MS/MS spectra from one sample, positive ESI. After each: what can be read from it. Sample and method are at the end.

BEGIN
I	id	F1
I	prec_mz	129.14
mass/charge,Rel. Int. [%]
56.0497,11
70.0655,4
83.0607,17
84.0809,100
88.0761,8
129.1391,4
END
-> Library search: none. Formula: undetermined. Low-mass fragments fit 84.0809 C5H10N+, 56.0497 C3H6N+. Possible markers: 84.0809 (lysine or pipecolate immonium). Retention time: 964 s.

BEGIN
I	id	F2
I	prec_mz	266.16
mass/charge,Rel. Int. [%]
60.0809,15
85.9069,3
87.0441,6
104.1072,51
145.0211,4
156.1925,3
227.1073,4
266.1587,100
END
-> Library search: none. Formula: undetermined. Low-mass fragments fit 104.1072 C5H14NO+, 87.0441 C4H7O2+, 60.0809 C3H10N+. Possible markers: 104.1072 (choline). Retention time: 966 s.

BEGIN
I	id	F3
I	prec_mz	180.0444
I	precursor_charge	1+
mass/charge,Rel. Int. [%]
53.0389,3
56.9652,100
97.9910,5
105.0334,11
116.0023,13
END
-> Reads as calcium adduct ion (CaC6H10N3O+). Retention time: 964 s.

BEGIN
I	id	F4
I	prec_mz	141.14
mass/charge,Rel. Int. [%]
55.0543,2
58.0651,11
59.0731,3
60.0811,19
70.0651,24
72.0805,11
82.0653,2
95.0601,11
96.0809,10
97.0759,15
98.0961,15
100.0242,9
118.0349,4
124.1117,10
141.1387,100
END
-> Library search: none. Formula: undetermined. Low-mass fragments fit 124.1117 C8H14N+, 98.0961 C6H12N+, 97.0759 C5H9N2+, 96.0809 C6H10N+, 82.0653 C5H8N+, 72.0805 C4H10N+, 70.0651 C4H8N+, 60.0811 C3H10N+, 58.0651 C3H8N+, 55.0543 C4H7+. Possible markers: 70.0651 (proline immonium). Retention time: 970 s.

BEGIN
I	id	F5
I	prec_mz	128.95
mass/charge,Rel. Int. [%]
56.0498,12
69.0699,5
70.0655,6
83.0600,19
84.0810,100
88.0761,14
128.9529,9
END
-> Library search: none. Formula: undetermined. Retention time: 967 s.

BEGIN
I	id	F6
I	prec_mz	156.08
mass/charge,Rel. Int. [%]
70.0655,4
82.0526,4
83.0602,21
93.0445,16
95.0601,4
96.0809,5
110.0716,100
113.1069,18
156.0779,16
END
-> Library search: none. Formula: undetermined. Retention time: 967 s.

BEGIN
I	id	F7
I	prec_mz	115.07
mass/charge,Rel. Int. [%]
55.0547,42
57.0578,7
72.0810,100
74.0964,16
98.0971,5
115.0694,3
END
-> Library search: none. Formula: undetermined. Retention time: 964 s.

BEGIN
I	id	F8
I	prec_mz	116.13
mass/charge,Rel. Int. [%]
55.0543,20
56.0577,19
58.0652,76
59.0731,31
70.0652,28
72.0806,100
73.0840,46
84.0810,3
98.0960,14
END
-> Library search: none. Formula: undetermined. Low-mass fragments fit 72.0806 C4H10N+, 58.0652 C3H8N+. Retention time: 969 s.

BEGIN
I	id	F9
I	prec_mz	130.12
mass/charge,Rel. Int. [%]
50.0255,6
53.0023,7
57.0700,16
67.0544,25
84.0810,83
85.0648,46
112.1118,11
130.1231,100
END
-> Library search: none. Formula: undetermined. Low-mass fragments fit 84.0810 C5H10N+. Possible markers: 84.0810 (lysine or pipecolate immonium). Retention time: 968 s.

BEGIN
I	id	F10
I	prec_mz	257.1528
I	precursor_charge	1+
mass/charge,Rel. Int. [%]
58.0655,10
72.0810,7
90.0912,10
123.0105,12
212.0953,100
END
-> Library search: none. Formula: undetermined. Low-mass fragments fit 90.0912 C4H12NO+, 72.0810 C4H10N+, 58.0655 C3H8N+. Retention time: 967 s.

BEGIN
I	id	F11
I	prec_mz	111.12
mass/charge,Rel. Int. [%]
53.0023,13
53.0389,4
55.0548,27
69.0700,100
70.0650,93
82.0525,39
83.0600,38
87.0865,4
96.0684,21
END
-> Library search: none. Formula: undetermined. Retention time: 967 s.

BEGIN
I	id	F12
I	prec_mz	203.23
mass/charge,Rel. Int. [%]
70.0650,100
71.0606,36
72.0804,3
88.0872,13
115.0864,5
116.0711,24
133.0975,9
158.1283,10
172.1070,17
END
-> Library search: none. Formula: undetermined. Retention time: 965 s.

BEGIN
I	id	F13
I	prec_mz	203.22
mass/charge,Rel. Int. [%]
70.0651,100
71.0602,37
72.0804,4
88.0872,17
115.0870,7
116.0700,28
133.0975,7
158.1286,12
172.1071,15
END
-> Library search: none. Formula: undetermined. Retention time: 968 s.

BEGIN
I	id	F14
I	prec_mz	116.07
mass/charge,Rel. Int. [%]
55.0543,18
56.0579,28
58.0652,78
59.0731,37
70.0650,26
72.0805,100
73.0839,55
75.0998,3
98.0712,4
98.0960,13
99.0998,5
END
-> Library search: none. Formula: undetermined. Low-mass fragments fit 72.0805 C4H10N+, 70.0650 C4H8N+, 58.0652 C3H8N+, 55.0543 C4H7+. Possible markers: 70.0650 (proline immonium). Retention time: 968 s.

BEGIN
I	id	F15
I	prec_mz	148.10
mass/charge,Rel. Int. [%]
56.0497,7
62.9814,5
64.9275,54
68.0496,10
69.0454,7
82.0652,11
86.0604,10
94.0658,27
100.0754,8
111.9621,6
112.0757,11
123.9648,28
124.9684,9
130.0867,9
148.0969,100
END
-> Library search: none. Formula: undetermined. Low-mass fragments fit 82.0652 C5H8N+. Retention time: 965 s.

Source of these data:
Organism or sample type: Homo sapiens
MS platform: Q Exactive
Study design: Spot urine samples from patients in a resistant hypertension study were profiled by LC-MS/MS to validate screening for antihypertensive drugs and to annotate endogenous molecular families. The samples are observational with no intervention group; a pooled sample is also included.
Sample metadata: extract: chloroform/methanol/water (1:3:1); method: pHILIC, Q Exactive, positive mode MS/MS; material: urine; clinical group: resistant hypertension patients; smoking: NonSmoker
Data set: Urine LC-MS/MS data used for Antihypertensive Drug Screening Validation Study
